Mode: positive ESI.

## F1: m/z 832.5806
57.017 / 4
57.070 / 8 [C4H9+]
71.086 / 4 [C5H11+]
81.070 / 7 [C6H9+]
85.101 / 5 [C6H13+]
86.096 / 57 [C5H12N+]
95.086 / 7 [C7H11+]
104.107 / 17 [C5H14NO+]
109.101 / 4 [C8H13+]
146.982 / 100
225.271 / 4
277.973 / 5
382.899 / 5
649.511 / 30
773.497 / 5
What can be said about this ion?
Tentative composition C48H83NO8P+. This scan alone may not settle the call. tR 6.5 min.
